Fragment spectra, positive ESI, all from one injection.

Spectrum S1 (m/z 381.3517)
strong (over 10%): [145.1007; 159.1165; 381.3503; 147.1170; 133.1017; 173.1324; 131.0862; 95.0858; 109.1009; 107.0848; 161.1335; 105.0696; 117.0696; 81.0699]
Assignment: Likely formula C28H48O2 ([M+H-2H2O]+, ion C28H45+). Estimated probability 0.72. Retention 9.0 min.
Assigned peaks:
- 381.3503 C28H45+ precursor
- 173.1324 C13H17+
- 161.1335 C12H17+
- 159.1165 C12H15+
- 147.1170 C11H15+
- 145.1007 C11H13+
- 133.1017 C10H13+
- 131.0862 C10H11+
- 117.0696 C9H9+
- 109.1009 C8H13+
- 107.0848 C8H11+
- 105.0696 C8H9+
- 95.0858 C7H11+
- 81.0699 C6H9+

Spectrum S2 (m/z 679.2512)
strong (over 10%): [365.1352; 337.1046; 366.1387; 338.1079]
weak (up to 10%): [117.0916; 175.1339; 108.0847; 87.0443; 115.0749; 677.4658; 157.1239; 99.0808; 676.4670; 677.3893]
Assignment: By mass alone: 87.0443 C4H7O2+. Tentative formulas, best first: C40H39O10+, score 0.21. Retention 9.0 min.

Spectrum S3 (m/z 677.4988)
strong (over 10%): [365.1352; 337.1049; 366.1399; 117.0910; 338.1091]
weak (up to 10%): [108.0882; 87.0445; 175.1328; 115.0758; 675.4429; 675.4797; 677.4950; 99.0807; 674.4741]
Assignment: Best ion formula, uncertain: C37H70N2NaO7+. This scan alone may not settle the call. Retention 9.1 min.

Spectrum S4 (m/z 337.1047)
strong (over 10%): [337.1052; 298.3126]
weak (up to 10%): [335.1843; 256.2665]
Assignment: Best ion formula, uncertain: C18H18NaO5+. This scan alone may not settle the call. Retention 9.1 min.

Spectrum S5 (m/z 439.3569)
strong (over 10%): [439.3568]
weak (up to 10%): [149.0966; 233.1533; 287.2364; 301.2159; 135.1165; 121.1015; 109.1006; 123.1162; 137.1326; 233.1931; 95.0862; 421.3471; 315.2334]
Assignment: Likely formula C30H46O2 ([M+H]+, ion C30H47O2+). This scan alone may not settle the call. Estimated probability 0.90. Retention 9.1 min.
Chance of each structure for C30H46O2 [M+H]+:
- Olean-12-ene-3,11-dione, CC1(C)CCC2(C)CCC3(C)C(=CC(=O)C4C5(C)CCC(=O)C(C)(C)C5CCC43C)C2C1, p=7%
- CC1CCC2(C)CCC3(C)C(=CC(=O)C4C5(C)CCC(=O)C(C)(C)C5CCC43C)C2C1C, p=5%
- CC1(CO)CCC2(C)CCC3(C)C(=CC(=O)C4C5(C)CC=CC(C)(C)C5CCC43C)C2C1, p=5%
- not listed, p=83%
Assigned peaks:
- 439.3568 C30H47O2+ precursor
- 421.3471 C30H45O+ (H2O lost)
- 315.2334 C21H31O2+
- 301.2159 C20H29O2+
- 287.2364 C20H31O+
- 233.1533 C15H21O2+
- 149.0966 C10H13O+
- 137.1326 C10H17+
- 135.1165 C10H15+
- 123.1162 C9H15+
- 121.1015 C9H13+
- 109.1006 C8H13+
- 95.0862 C7H11+

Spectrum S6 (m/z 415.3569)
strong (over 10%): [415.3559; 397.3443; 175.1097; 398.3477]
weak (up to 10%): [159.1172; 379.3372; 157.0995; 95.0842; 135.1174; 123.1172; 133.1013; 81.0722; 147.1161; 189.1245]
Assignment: Likely formula C28H46O2 ([M+H]+, ion C28H47O2+). This scan alone may not settle the call. Estimated probability 0.77. Retention 9.2 min.
Chance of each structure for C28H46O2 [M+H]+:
- CC(C)C(C)CCC(C)C1CCC2C3C(C=O)=C4CC(O)CCC4(C)C3CCC12C, p=16%
- CCC(CCCC1CCC2C3C(=O)C=C4CC(O)CCC4(C)C3CCC12C)C(C)C, p=9%
- CC(CCCC(C)(C)C)C1CCC2C3C(=O)C=C4CC(O)CCC4(C)C3CCC12C, p=7%
- 7-Ketocampesterol, CC(C)C(C)CCC(C)C1CCC2C3C(=O)C=C4CC(O)CCC4(C)C3CCC12C, p=6%
- C=C1C(O)CC(=CC=C2CCCC3(C)C2CCC3C(C)CCCC(C)(C)C)CC1O, p=4%
- not listed, p=58%
Assigned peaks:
- 415.3559 C28H47O2+ precursor
- 397.3443 C28H45O+ (H2O lost)
- 379.3372 C28H43+ (2 H2O lost)
- 175.1097 C12H15O+
- 159.1172 C12H15+
- 157.0995 C12H13+
- 147.1161 C11H15+
- 135.1174 C10H15+
- 133.1013 C10H13+
- 123.1172 C9H15+
- 95.0842 C7H11+

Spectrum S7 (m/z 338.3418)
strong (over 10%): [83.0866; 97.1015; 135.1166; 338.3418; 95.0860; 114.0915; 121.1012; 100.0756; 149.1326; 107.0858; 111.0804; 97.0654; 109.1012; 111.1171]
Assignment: Likely formula C22H43NO ([M+H]+, ion C22H44NO+). Likely class: Fatty Acyls. Estimated probability 0.97. Retention 9.2 min.
Assigned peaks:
- 338.3418 C22H44NO+ precursor
- 149.1326 C11H17+
- 135.1166 C10H15+
- 121.1012 C9H13+
- 114.0915 C6H12NO+
- 111.1171 C8H15+
- 111.0804 C7H11O+
- 109.1012 C8H13+
- 107.0858 C8H11+
- 100.0756 C5H10NO+
- 97.1015 C7H13+
- 97.0654 C6H9O+
- 95.0860 C7H11+
- 83.0866 C6H11+

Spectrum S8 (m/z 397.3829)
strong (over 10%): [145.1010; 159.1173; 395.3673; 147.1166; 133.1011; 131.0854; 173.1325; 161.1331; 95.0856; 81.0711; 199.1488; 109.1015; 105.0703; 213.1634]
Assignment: Best ion formula, uncertain: C29H49+. This scan alone may not settle the call. Estimated probability 0.81. Retention 9.2 min.
Assigned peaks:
- 213.1634 C16H21+
- 199.1488 C15H19+
- 173.1325 C13H17+
- 161.1331 C12H17+
- 159.1173 C12H15+
- 147.1166 C11H15+
- 145.1010 C11H13+
- 133.1011 C10H13+
- 131.0854 C10H11+
- 109.1015 C8H13+
- 105.0703 C8H9+
- 95.0856 C7H11+
- 81.0711 C6H9+

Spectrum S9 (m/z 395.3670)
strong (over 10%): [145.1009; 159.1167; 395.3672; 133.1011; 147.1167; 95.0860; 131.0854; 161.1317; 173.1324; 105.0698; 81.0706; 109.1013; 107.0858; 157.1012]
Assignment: Best ion formula, uncertain: C29H47+. Estimated probability 0.88. Retention 9.3 min.
Chance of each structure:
- Ikshusterol, CCC(CCC(C)C1CCC2C3C(O)C=C4CC(O)CCC4(C)C3CCC12C)C(C)C as [M+H-2H2O]+, p=19%
- Stigmast-4-ene-3,6-diol, CCC(CCC(C)C1CCC2C3CC(O)C4=CC(O)CCC4(C)C3CCC12C)C(C)C as [M+H-2H2O]+, p=4%
- CCC(CCC(C)C1CCC2C3C=CC4=CC=CCC4(C)C3CCC12C)C(C)C as [M+H]+, p=4%
- not listed, p=73%
Assigned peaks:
- 395.3672 C29H47+ precursor
- 173.1324 C13H17+
- 161.1317 C12H17+
- 159.1167 C12H15+
- 157.1012 C12H13+
- 147.1167 C11H15+
- 145.1009 C11H13+
- 133.1011 C10H13+
- 131.0854 C10H11+
- 109.1013 C8H13+
- 107.0858 C8H11+
- 105.0698 C8H9+
- 95.0860 C7H11+
- 81.0706 C6H9+

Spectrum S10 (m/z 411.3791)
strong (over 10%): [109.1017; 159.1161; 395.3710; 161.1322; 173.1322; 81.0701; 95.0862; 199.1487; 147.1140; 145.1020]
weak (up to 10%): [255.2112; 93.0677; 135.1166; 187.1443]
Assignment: Likely formula C26H50O3 ([M+H]+, ion C26H51O3+). This scan alone may not settle the call. Estimated probability 0.82. Retention 9.3 min.
Assigned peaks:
- 173.1322 C13H17+
- 161.1322 C12H17+
- 159.1161 C12H15+
- 145.1020 C11H13+
- 135.1166 C10H15+
- 109.1017 C8H13+
- 95.0862 C7H11+
- 81.0701 C6H9+

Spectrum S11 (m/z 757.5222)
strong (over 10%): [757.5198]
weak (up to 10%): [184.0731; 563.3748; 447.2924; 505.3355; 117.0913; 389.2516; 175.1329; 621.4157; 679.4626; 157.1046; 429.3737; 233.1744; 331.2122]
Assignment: Best ion formula, uncertain: C42H75N2NaO6P+. Another ion of the same compound would help confirm this. Estimated probability 0.89. Retention 9.4 min.
Assigned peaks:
- 757.5198 C42H75N2NaO6P+ precursor
- 447.2924 C20H45N2NaO5P+
- 175.1329 C9H19O3+
- 117.0913 C6H13O2+

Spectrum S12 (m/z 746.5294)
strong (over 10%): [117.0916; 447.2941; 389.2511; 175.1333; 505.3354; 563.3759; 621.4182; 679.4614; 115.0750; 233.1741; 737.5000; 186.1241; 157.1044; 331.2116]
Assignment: Tentative formulas, best first: C40H77NO9P+, score 0.34. Retention 9.4 min.

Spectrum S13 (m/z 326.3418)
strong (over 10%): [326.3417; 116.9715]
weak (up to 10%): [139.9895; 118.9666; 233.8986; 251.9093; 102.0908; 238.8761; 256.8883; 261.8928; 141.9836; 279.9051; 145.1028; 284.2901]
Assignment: Best ion formula, uncertain: C21H44NO+. This scan alone may not settle the call. Retention 9.5 min.

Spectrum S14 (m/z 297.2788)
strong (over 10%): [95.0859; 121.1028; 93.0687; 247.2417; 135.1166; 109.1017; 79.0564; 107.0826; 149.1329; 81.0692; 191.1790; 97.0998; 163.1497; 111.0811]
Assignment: Likely formula C19H36O2 ([M+H]+, ion C19H37O2+). Estimated probability 0.81. Retention 9.5 min.
Assigned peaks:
- 247.2417 C18H31+ (CH6O2 lost)
- 163.1497 C12H19+
- 149.1329 C11H17+
- 135.1166 C10H15+
- 121.1028 C9H13+
- 111.0811 C7H11O+
- 109.1017 C8H13+
- 97.0998 C7H13+
- 95.0859 C7H11+
- 93.0687 C7H9+
- 81.0692 C6H9+

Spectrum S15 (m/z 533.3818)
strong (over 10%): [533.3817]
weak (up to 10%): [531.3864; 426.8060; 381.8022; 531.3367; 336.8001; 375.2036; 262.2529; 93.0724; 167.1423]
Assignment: Best ion formula, uncertain: C30H54NaO6+. Another ion of the same compound would help confirm this. Retention 9.5 min.

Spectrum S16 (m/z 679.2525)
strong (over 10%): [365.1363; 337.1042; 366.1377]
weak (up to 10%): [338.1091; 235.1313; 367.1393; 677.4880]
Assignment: Tentative formulas, best first: C40H39O10+, score 0.14. Retention 9.6 min.

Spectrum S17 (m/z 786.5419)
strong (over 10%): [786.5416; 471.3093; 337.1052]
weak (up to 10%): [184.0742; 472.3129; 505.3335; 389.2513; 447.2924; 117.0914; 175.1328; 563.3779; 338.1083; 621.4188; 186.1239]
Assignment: Best ion formula, uncertain: C44H78NNaO7P+. Another ion of the same compound would help confirm this. Retention 9.6 min.

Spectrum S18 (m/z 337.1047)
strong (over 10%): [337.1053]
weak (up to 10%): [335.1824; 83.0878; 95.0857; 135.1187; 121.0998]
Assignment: Best ion formula, uncertain: C18H18NaO5+. Retention 9.6 min.

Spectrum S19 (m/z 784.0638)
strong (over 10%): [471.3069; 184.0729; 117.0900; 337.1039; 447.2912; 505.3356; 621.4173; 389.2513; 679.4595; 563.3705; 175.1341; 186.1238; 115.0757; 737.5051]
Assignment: No annotation. Retention 9.7 min.

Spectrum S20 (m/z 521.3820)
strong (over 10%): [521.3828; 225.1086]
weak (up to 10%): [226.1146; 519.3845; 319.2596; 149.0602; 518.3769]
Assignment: Best ion formula, uncertain: C29H54NaO6+. This scan alone may not settle the call. Estimated probability 0.71. Retention 9.7 min.
Assigned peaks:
- 521.3828 C29H54NaO6+ precursor
- 225.1086 C10H18NaO4+

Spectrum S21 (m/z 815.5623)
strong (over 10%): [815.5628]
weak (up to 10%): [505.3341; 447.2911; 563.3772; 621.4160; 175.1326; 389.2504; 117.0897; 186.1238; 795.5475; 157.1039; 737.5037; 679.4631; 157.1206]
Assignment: Best ion formula, uncertain: C46H81NaO8P+. Another ion of the same compound would help confirm this. Estimated probability 0.68. Retention 9.9 min.
Assigned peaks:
- 815.5628 C46H81NaO8P+ precursor
- 737.5037 C40H75NaO8P+ (C6H6 lost)
- 563.3772 C31H57NaO5P+
- 175.1326 C9H19O3+
- 157.1206 C9H17O2+
- 117.0897 C6H13O2+

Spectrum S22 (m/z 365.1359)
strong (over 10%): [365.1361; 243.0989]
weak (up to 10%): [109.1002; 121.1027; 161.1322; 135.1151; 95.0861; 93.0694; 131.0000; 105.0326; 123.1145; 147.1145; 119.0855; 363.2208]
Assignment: Best ion formula, uncertain: C20H22NaO5+. Estimated probability 0.58. Retention 9.9 min.
Assigned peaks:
- 365.1361 C20H22NaO5+ precursor
- 161.1322 C12H17+
- 121.1027 C9H13+
- 119.0855 C9H11+
- 95.0861 C7H11+
- 93.0694 C7H9+

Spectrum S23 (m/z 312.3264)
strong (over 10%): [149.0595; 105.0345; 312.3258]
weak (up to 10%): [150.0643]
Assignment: Best ion formula, uncertain: C20H42NO+. The call may need more than this one scan. Much of the strong signal is not assigned to this ion. Retention 9.9 min.

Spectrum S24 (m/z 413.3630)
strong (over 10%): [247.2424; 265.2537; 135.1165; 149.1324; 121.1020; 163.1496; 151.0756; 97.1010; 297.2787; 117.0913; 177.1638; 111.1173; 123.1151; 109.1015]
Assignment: Likely formula C25H48O4 ([M+H]+, ion C25H49O4+). Estimated probability 0.89. Retention 10.0 min.
Chance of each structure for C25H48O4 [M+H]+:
- CCCCCCC(CCCCCCCCCCC(=O)OC)OC(=O)CCCCC (in silico), p=5%
- CCCCCCCCCC(CCCCCCCC(=O)OC)OC(=O)CCCCC (in silico), p=5%
- CCCCCCCCCCC(CCCCCCC(=O)OC)OC(=O)CCCCC (in silico), p=3%
- not listed, p=87%
Assigned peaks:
- 297.2787 C19H37O2+
- 265.2537 C18H33O+
- 177.1638 C13H21+
- 163.1496 C12H19+
- 151.0756 C9H11O2+
- 149.1324 C11H17+
- 135.1165 C10H15+
- 123.1151 C9H15+
- 121.1020 C9H13+
- 117.0913 C6H13O2+
- 111.1173 C8H15+
- 109.1015 C8H13+
- 97.1010 C7H13+

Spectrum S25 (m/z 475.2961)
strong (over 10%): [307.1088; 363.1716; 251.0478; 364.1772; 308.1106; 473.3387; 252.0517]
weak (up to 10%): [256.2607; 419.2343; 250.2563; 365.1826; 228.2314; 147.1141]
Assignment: Likely formula C28H43O4P ([M+H]+, ion C28H44O4P+). Estimated probability 0.89. Retention 10.0 min.
Chance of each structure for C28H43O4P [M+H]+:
- bis(2,4-ditert-butylphenyl) hydrogen phosphate, CC(C)(C)c1ccc(OP(=O)(O)Oc2ccc(C(C)(C)C)cc2C(C)(C)C)c(C(C)(C)C)c1, p=30%
- bis(2,6-ditert-butylphenyl) hydrogen phosphate, CC(C)(C)c1cccc(C(C)(C)C)c1OP(=O)(O)Oc1c(C(C)(C)C)cccc1C(C)(C)C, p=7%
- CC(C)(C)CC(C)(C)c1ccc(OP(=O)(O)Oc2ccc(C(C)(C)CC(C)(C)C)cc2)cc1, p=4%
- bis(3,5-ditert-butylphenyl) hydrogen phosphate, CC(C)(C)c1cc(OP(=O)(O)Oc2cc(C(C)(C)C)cc(C(C)(C)C)c2)cc(C(C)(C)C)c1, p=3%
- not listed, p=56%
Assigned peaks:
- 419.2343 C24H36O4P+ (C4H8 lost)
- 363.1716 C20H28O4P+
- 307.1088 C16H20O4P+

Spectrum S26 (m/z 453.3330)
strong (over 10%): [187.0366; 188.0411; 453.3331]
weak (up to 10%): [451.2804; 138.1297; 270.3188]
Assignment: Best ion formula, uncertain: C28H46NaO3+. Another ion of the same compound would help confirm this. Estimated probability 0.70. Retention 10.1 min.
Assigned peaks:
- 453.3331 C28H46NaO3+ precursor
- 187.0366 C9H8NaO3+

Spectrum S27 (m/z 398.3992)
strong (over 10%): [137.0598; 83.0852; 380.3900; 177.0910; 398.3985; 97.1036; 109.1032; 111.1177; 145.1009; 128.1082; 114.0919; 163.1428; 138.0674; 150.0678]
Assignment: Best ion formula, uncertain: C25H52NO2+. This scan alone may not settle the call. Retention 10.1 min.

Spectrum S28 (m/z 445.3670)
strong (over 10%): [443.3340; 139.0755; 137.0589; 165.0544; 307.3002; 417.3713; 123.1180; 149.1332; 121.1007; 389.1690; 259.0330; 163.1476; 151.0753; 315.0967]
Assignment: Likely formula C29H48O3 ([M+H]+, ion C29H49O3+). This scan alone may not settle the call. Estimated probability 0.72. Retention 10.2 min.
Chance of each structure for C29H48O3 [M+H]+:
- Cc1c(C)c2c(c(C)c1O)CCC(C)(CCCC(C)CCCC(C)CCCC(C)C=O)O2 (in silico), p=6%
- Cc1c(C)c2c(c(C)c1O)CC(=O)C(C)(CCCC(C)CCCC(C)CCCC(C)C)O2, p=3%
- Cc1c(C)c2c(c(C)c1O)CCC(C)(CCCC(C)CCCC(C)CCCC1(C)CO1)O2 (in silico), p=3%
- not listed, p=88%
Assigned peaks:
- 417.3713 C28H49O2+ (CO lost)
- 307.3002 C21H39O+
- 165.0544 C9H9O3+
- 163.1476 C12H19+
- 151.0753 C9H11O2+
- 149.1332 C11H17+
- 139.0755 C8H11O2+
- 137.0589 C8H9O2+
- 123.1180 C9H15+
- 121.1007 C9H13+

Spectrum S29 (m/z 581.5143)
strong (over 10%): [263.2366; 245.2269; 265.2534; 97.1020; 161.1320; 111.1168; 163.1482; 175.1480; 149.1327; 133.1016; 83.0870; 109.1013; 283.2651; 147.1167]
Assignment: Best ion formula, uncertain: C36H69O5+. Estimated probability 0.72. Retention 10.2 min.
Assigned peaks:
- 283.2651 C18H35O2+
- 265.2534 C18H33O+
- 263.2366 C18H31O+
- 245.2269 C18H29+
- 175.1480 C13H19+
- 163.1482 C12H19+
- 161.1320 C12H17+
- 149.1327 C11H17+
- 147.1167 C11H15+
- 133.1016 C10H13+
- 111.1168 C8H15+
- 109.1013 C8H13+
- 97.1020 C7H13+
- 83.0870 C6H11+

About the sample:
Sample origin: Homo sapiens
Instrument: maXis
Preparation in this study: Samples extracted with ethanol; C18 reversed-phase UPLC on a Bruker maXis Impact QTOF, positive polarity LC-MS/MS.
Sample metadata: material: feces; clinical group: healthy late preterm infant; method: C18 RP-UPLC maXis Impact positive mode
Keywords: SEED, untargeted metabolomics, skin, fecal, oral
